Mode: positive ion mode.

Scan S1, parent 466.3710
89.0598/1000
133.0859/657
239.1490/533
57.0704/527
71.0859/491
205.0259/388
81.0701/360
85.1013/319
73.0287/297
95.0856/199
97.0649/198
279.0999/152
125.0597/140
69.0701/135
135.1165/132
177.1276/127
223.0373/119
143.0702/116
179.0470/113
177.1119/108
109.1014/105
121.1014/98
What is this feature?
Likely formula C24H48O7 ([M+NH4]+, ion C24H52NO7+). This scan alone may not settle the call. RT = 306 s.
Ranked candidates for C24H48O7 [M+NH4]+: CCCCCCCCCCCCCC(=O)OCCOCCOCCOCCOCCO 0.28 | something else 0.72
Assigned peaks: m/z 57.0704 C4H9+ | m/z 69.0701 C5H9+ | m/z 71.0859 C5H11+ | m/z 73.0287 C3H5O2+ | m/z 81.0701 C6H9+ | m/z 85.1013 C6H13+ | m/z 95.0856 C7H11+ | m/z 97.0649 C6H9O+ | m/z 109.1014 C8H13+ | m/z 121.1014 C9H13+ | m/z 125.0597 C7H9O2+ | m/z 135.1165 C10H15+ | m/z 143.0702 C7H11O3+ | m/z 177.1276 C12H17O+ | m/z 239.1490 C10H23O6+

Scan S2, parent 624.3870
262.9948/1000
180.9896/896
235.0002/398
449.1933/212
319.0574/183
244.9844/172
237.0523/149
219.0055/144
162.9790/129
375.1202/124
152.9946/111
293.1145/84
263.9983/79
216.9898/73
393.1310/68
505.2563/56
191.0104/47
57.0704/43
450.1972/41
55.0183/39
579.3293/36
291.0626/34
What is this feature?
Tentative composition C30H59NO10P+. RT = 308 s.
Assigned peaks: m/z 57.0704 C4H9+ | m/z 152.9946 C3H6O5P+ | m/z 162.9790 C4H4O5P+ | m/z 180.9896 C4H6O6P+ | m/z 191.0104 C6H8O5P+ | m/z 216.9898 C7H6O6P+ | m/z 219.0055 C7H8O6P+ | m/z 235.0002 C7H8O7P+ | m/z 237.0523 C8H14O6P+ | m/z 244.9844 C8H6O7P+ | m/z 262.9948 C8H8O8P+ | m/z 293.1145 C12H22O6P+ | m/z 319.0574 C12H16O8P+

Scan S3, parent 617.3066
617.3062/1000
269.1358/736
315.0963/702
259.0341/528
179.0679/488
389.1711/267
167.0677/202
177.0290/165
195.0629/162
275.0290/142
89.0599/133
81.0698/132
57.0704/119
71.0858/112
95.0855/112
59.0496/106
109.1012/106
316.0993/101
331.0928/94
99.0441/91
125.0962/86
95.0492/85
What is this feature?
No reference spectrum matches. No confident formula. By mass alone: 109.1012 C8H13+, 95.0855 C7H11+, 89.0599 C4H9O2+, 81.0698 C6H9+, 71.0858 C5H11+, 59.0496 C3H7O+, 57.0704 C4H9+. RT = 311 s

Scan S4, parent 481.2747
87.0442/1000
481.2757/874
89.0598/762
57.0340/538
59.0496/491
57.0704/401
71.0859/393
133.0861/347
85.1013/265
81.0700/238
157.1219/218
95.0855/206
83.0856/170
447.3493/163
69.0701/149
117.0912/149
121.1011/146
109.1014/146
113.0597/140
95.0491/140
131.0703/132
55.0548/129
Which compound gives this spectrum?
Likely formula C24H42O8 ([M+Na]+, ion C24H42NaO8+). Class: Carboxylic acids and derivatives. This ion alone may not settle the call. RT = 309 s.
Assigned peaks: m/z 55.0548 C4H7+ | m/z 57.0340 C3H5O+ | m/z 57.0704 C4H9+ | m/z 59.0496 C3H7O+ | m/z 69.0701 C5H9+ | m/z 71.0859 C5H11+ | m/z 81.0700 C6H9+ | m/z 83.0856 C6H11+ | m/z 85.1013 C6H13+ | m/z 87.0442 C4H7O2+ | m/z 89.0598 C4H9O2+ | m/z 95.0491 C6H7O+ | m/z 95.0855 C7H11+ | m/z 109.1014 C8H13+ | m/z 113.0597 C6H9O2+ | m/z 117.0912 C6H13O2+ | m/z 121.1011 C9H13+ | m/z 131.0703 C6H11O3+ | m/z 133.0861 C6H13O3+ | m/z 157.1219 C9H17O2+ | m/z 481.2757 precursor

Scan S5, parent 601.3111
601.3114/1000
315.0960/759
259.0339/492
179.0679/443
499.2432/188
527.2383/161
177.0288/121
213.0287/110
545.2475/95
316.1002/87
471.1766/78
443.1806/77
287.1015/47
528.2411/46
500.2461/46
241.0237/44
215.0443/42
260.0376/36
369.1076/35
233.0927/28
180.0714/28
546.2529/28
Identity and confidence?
Likely formula C28H51O10P ([M+Na]+, ion C28H51NaO10P+). RT = 308 s.
Assigned peaks: m/z 177.0288 C4H11NaO4P+ | m/z 179.0679 C8H12NaO3+ | m/z 213.0287 C7H11NaO4P+ | m/z 215.0443 C7H13NaO4P+ | m/z 241.0237 C8H11NaO5P+ | m/z 259.0339 C8H13NaO6P+ | m/z 287.1015 C11H21NaO5P+ | m/z 315.0960 C12H21NaO6P+ | m/z 369.1076 C15H23NaO7P+ | m/z 443.1806 C19H33NaO8P+ | m/z 471.1766 C20H33NaO9P+ | m/z 527.2383 C24H41NaO9P+ (C4H10O lost) | m/z 545.2475 C24H43NaO10P+ (C4H8 lost) | m/z 601.3114 precursor

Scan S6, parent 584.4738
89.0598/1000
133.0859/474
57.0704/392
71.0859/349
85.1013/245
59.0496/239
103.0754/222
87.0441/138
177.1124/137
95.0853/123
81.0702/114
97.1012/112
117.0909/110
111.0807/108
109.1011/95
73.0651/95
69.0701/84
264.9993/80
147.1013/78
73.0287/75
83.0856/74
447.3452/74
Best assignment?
Tentatively CCCCCCCCCCCCCCOCCOCCOCCOCCOCCOCCOCCOCCO or a related isomer (C30H62O9, [M+NH4]+). Class: Organooxygen compounds. RT = 307 s.
Ranked candidates for C30H62O9 [M+NH4]+: CCCCCCCCCCCCCCOCCOCCOCCOCCOCCOCCOCCOCCO 0.55 | something else 0.45
Assigned peaks: m/z 57.0704 C4H9+ | m/z 59.0496 C3H7O+ | m/z 69.0701 C5H9+ | m/z 71.0859 C5H11+ | m/z 73.0287 C3H5O2+ | m/z 73.0651 C4H9O+ | m/z 81.0702 C6H9+ | m/z 83.0856 C6H11+ | m/z 85.1013 C6H13+ | m/z 87.0441 C4H7O2+ | m/z 89.0598 C4H9O2+ | m/z 95.0853 C7H11+ | m/z 97.1012 C7H13+ | m/z 103.0754 C5H11O2+ | m/z 109.1011 C8H13+ | m/z 111.0807 C7H11O+ | m/z 117.0909 C6H13O2+ | m/z 133.0859 C6H13O3+ | m/z 147.1013 C7H15O3+ | m/z 177.1124 C8H17O4+

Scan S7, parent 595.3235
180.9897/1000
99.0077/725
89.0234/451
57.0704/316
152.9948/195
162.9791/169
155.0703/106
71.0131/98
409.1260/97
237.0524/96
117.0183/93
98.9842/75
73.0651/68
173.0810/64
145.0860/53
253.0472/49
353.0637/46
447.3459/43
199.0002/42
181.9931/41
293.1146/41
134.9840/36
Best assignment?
Tentative composition C28H52O11P+. RT = 311 s.
Assigned peaks: m/z 57.0704 C4H9+ | m/z 71.0131 C3H3O2+ | m/z 73.0651 C4H9O+ | m/z 89.0234 C3H5O3+ | m/z 98.9842 H4O4P+ | m/z 99.0077 C4H3O3+ | m/z 117.0183 C4H5O4+ | m/z 145.0860 C7H13O3+ | m/z 152.9948 C3H6O5P+ | m/z 155.0703 C8H11O3+ | m/z 162.9791 C4H4O5P+ | m/z 173.0810 C8H13O4+ | m/z 180.9897 C4H6O6P+ | m/z 199.0002 C4H8O7P+ | m/z 237.0524 C8H14O6P+ | m/z 253.0472 C8H14O7P+ | m/z 293.1146 C12H22O6P+ | m/z 353.0637 C12H18O10P+ | m/z 409.1260 C16H26O10P+

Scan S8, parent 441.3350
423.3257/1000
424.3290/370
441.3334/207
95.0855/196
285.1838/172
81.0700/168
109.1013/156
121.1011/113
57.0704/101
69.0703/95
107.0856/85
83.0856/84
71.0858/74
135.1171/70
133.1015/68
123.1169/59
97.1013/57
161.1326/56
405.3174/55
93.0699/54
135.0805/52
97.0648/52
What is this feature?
Likely formula C29H44O3 ([M+H]+, ion C29H45O3+). RT = 312 s.
Assigned peaks: m/z 57.0704 C4H9+ | m/z 69.0703 C5H9+ | m/z 71.0858 C5H11+ | m/z 81.0700 C6H9+ | m/z 83.0856 C6H11+ | m/z 93.0699 C7H9+ | m/z 95.0855 C7H11+ | m/z 97.0648 C6H9O+ | m/z 97.1013 C7H13+ | m/z 107.0856 C8H11+ | m/z 109.1013 C8H13+ | m/z 121.1011 C9H13+ | m/z 123.1169 C9H15+ | m/z 133.1015 C10H13+ | m/z 135.0805 C9H11O+ | m/z 135.1171 C10H15+ | m/z 161.1326 C12H17+ | m/z 285.1838 C19H25O2+ | m/z 405.3174 C29H41O+ (2 H2O lost) | m/z 423.3257 C29H43O2+ (H2O lost) | m/z 441.3334 precursor

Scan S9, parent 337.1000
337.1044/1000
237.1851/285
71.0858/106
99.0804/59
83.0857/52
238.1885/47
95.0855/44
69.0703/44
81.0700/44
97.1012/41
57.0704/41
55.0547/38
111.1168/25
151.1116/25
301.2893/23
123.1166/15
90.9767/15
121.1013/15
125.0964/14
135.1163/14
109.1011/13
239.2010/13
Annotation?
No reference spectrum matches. No confident formula. By mass alone: 123.1166 C9H15+, 121.1013 C9H13+, 111.1168 C8H15+, 97.1012 C7H13+, 95.0855 C7H11+, 83.0857 C6H11+, 81.0700 C6H9+, 71.0858 C5H11+, 69.0703 C5H9+, 57.0704 C4H9+, 55.0547 C4H7+. RT = 309 s

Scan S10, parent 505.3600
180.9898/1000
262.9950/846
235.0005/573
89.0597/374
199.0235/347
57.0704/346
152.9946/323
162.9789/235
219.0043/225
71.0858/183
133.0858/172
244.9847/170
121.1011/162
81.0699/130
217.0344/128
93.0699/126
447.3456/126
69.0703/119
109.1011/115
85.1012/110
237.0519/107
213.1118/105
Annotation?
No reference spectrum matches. No confident formula. By mass alone: 121.1011 C9H13+, 109.1011 C8H13+, 93.0699 C7H9+, 89.0597 C4H9O2+, 85.1012 C6H13+, 81.0699 C6H9+, 71.0858 C5H11+, 69.0703 C5H9+, 57.0704 C4H9+. RT = 307 s

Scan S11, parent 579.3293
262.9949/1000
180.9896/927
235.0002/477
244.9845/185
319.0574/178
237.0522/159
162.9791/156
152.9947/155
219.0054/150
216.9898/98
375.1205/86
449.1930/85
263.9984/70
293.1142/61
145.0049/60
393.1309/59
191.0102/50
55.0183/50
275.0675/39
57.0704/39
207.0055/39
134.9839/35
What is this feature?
Tentative composition C28H52O10P+. RT = 307 s.
Assigned peaks: m/z 55.0183 C3H3O+ | m/z 145.0049 C5H6O3P+ | m/z 152.9947 C3H6O5P+ | m/z 162.9791 C4H4O5P+ | m/z 180.9896 C4H6O6P+ | m/z 191.0102 C6H8O5P+ | m/z 216.9898 C7H6O6P+ | m/z 219.0054 C7H8O6P+ | m/z 235.0002 C7H8O7P+ | m/z 237.0522 C8H14O6P+ | m/z 244.9845 C8H6O7P+ | m/z 262.9949 C8H8O8P+ | m/z 293.1142 C12H22O6P+ | m/z 393.1309 C16H26O9P+ | m/z 449.1930 C20H34O9P+

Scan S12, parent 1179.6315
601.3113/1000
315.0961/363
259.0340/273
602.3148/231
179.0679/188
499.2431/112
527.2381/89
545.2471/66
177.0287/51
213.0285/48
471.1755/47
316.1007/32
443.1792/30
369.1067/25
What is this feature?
Tentative composition C56H102NaO20P2+. This ion alone may not settle the call. Much of the strong signal is not assigned to this ion. RT = 308 s

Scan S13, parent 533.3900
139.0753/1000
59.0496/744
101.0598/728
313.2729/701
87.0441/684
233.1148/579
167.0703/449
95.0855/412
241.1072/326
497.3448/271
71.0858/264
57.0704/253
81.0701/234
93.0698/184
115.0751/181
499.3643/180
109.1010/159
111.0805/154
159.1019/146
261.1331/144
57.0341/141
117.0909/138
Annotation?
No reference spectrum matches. No confident formula. By mass alone: 109.1010 C8H13+, 95.0855 C7H11+, 93.0698 C7H9+, 87.0441 C4H7O2+, 81.0701 C6H9+, 71.0858 C5H11+, 59.0496 C3H7O+, 57.0704 C4H9+, 57.0341 C3H5O+. RT = 307 s

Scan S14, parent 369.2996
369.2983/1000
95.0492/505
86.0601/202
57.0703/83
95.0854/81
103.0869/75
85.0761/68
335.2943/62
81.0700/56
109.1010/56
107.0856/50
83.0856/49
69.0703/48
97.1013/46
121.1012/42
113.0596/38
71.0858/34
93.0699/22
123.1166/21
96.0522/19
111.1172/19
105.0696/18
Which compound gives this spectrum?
Tentative composition C22H41O4+. This scan alone may not settle the call. RT = 306 s.
Ranked candidates: 9,10,12,13-tetrahydroxydocosanoic acid, CCCCCCCCCC(O)C(O)CC(O)C(O)CCCCCCCC(=O)O as [M+H-2H2O]+ 0.15 | CCCCCC1OC1CC1OC1CCCCCCCCCC(=O)OCC as [M+H]+ 0.03 | 3-[1-(5-carboxypentyl)cyclopropyl]-2-methyldodecanoic acid, CCCCCCCCCC(C(C)C(=O)O)C1(CCCCCC(=O)O)CC1 as [M+H]+ 0.03 | something else 0.79
Assigned peaks: m/z 57.0703 C4H9+ | m/z 69.0703 C5H9+ | m/z 71.0858 C5H11+ | m/z 81.0700 C6H9+ | m/z 83.0856 C6H11+ | m/z 93.0699 C7H9+ | m/z 95.0492 C6H7O+ | m/z 95.0854 C7H11+ | m/z 97.1013 C7H13+ | m/z 107.0856 C8H11+ | m/z 109.1010 C8H13+ | m/z 113.0596 C6H9O2+ | m/z 121.1012 C9H13+ | m/z 123.1166 C9H15+ | m/z 369.2983 precursor

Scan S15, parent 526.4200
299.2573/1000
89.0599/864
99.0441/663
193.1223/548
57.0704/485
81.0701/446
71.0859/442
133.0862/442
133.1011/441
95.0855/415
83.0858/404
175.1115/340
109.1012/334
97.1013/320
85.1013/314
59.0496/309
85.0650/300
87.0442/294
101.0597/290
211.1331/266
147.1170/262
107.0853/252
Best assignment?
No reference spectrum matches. No confident formula. By mass alone: 147.1170 C11H15+, 133.1011 C10H13+, 109.1012 C8H13+, 107.0853 C8H11+, 97.1013 C7H13+, 95.0855 C7H11+, 89.0599 C4H9O2+, 87.0442 C4H7O2+, 85.1013 C6H13+, 83.0858 C6H11+, 81.0701 C6H9+, 71.0859 C5H11+, 59.0496 C3H7O+, 57.0704 C4H9+. RT = 310 s

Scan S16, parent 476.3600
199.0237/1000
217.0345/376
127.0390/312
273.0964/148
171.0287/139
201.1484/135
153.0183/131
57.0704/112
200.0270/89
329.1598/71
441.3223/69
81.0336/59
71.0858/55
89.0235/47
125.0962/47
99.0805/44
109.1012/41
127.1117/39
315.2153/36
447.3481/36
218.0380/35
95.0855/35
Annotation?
Tentative composition C25H50NO7+. This ion alone may not settle the call. RT = 306 s

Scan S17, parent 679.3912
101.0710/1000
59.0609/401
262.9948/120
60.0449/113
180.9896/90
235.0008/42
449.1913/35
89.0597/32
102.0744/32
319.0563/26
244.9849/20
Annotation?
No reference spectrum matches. No confident formula. By mass alone: 101.0710 C4H9N2O+, 60.0449 C2H6NO+, 59.0609 C2H7N2+. RT = 308 s

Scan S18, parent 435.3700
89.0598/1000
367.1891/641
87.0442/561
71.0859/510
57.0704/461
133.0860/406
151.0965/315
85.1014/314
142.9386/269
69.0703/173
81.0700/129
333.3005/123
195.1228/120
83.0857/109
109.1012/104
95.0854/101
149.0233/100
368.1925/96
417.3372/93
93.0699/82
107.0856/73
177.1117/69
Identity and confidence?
Tentative composition C24H51O6+. RT = 309 s.
Ranked candidates for C24H50O6 [M+H]+: CCCCCCCCCCCCCCOCCOCCOCCOCCOCCO 0.43 | something else 0.57
Assigned peaks: m/z 57.0704 C4H9+ | m/z 69.0703 C5H9+ | m/z 71.0859 C5H11+ | m/z 81.0700 C6H9+ | m/z 83.0857 C6H11+ | m/z 85.1014 C6H13+ | m/z 87.0442 C4H7O2+ | m/z 93.0699 C7H9+ | m/z 95.0854 C7H11+ | m/z 107.0856 C8H11+ | m/z 109.1012 C8H13+ | m/z 151.0965 C6H15O4+ | m/z 195.1228 C8H19O5+ | m/z 333.3005 C19H41O4+

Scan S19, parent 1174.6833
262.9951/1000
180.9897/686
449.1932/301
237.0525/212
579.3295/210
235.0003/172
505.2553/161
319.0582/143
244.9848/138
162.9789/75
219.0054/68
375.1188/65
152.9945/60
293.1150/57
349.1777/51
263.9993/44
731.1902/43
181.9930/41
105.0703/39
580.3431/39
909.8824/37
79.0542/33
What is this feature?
Likely formula C28H51O10P ([2M+NH4]+, ion C56H106NO20P2+). This ion alone may not settle the call. RT = 309 s.
Assigned peaks: m/z 152.9945 C3H6O5P+ | m/z 162.9789 C4H4O5P+ | m/z 180.9897 C4H6O6P+ | m/z 219.0054 C7H8O6P+ | m/z 235.0003 C7H8O7P+ | m/z 237.0525 C8H14O6P+ | m/z 244.9848 C8H6O7P+ | m/z 262.9951 C8H8O8P+ | m/z 293.1150 C12H22O6P+

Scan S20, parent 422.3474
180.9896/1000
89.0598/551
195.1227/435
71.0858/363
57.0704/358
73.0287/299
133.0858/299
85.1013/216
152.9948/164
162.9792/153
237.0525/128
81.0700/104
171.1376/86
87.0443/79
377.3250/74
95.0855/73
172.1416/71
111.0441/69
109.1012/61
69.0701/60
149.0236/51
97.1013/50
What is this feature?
Likely formula C22H44O6 ([M+NH4]+, ion C22H48NO6+). This scan alone may not settle the call. RT = 307 s.
Assigned peaks: m/z 57.0704 C4H9+ | m/z 69.0701 C5H9+ | m/z 71.0858 C5H11+ | m/z 73.0287 C3H5O2+ | m/z 81.0700 C6H9+ | m/z 85.1013 C6H13+ | m/z 87.0443 C4H7O2+ | m/z 95.0855 C7H11+ | m/z 97.1013 C7H13+ | m/z 109.1012 C8H13+ | m/z 111.0441 C6H7O2+ | m/z 171.1376 C10H19O2+ | m/z 195.1227 C8H19O5+ | m/z 377.3250 C21H45O5+ (CH3NO lost)

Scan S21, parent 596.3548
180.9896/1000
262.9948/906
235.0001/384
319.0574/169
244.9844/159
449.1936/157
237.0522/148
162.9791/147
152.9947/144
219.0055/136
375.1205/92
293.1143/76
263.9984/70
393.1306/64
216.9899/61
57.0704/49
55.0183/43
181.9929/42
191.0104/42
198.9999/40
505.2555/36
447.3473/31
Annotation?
Likely formula C28H51O10P ([M+NH4]+, ion C28H55NO10P+). RT = 308 s.
Ranked candidates for C28H51O10P [M+NH4]+: CCCCOC(=O)CC(C(=O)OCCCC)P(=O)(OCCCC)C(CC(=O)OCCCC)C(=O)OCCCC (in silico) 0.16 | something else 0.84
Assigned peaks: m/z 55.0183 C3H3O+ | m/z 57.0704 C4H9+ | m/z 152.9947 C3H6O5P+ | m/z 162.9791 C4H4O5P+ | m/z 180.9896 C4H6O6P+ | m/z 191.0104 C6H8O5P+ | m/z 216.9899 C7H6O6P+ | m/z 219.0055 C7H8O6P+ | m/z 235.0001 C7H8O7P+ | m/z 237.0522 C8H14O6P+ | m/z 244.9844 C8H6O7P+ | m/z 262.9948 C8H8O8P+ | m/z 293.1143 C12H22O6P+ | m/z 319.0574 C12H16O8P+

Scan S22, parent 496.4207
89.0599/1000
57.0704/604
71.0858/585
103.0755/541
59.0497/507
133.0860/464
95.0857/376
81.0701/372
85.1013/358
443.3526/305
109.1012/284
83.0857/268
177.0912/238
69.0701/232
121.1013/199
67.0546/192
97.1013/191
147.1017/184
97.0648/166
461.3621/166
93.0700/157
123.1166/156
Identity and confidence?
Tentative composition C26H58NO7+. RT = 310 s.
Ranked candidates for C26H54O7 [M+NH4]+: CCCCCCCCCCCCCOCCOCCOCCOCCOCCOCCOC 0.22 | 3,6,9,12,15,18-Hexaoxadotriacontan-1-ol, CCCCCCCCCCCCCCOCCOCCOCCOCCOCCOCCO 0.04 | something else 0.74
Assigned peaks: m/z 57.0704 C4H9+ | m/z 59.0497 C3H7O+ | m/z 67.0546 C5H7+ | m/z 69.0701 C5H9+ | m/z 71.0858 C5H11+ | m/z 81.0701 C6H9+ | m/z 83.0857 C6H11+ | m/z 85.1013 C6H13+ | m/z 93.0700 C7H9+ | m/z 95.0857 C7H11+ | m/z 97.0648 C6H9O+ | m/z 97.1013 C7H13+ | m/z 103.0755 C5H11O2+ | m/z 109.1012 C8H13+ | m/z 121.1013 C9H13+ | m/z 123.1166 C9H15+ | m/z 147.1017 C7H15O3+ | m/z 177.0912 C11H13O2+

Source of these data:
Species: Homo sapiens
Instrument: Q Exactive
Time: day 2
Material: arm skin swab
Extract: ethanol-water (9:1)
Method: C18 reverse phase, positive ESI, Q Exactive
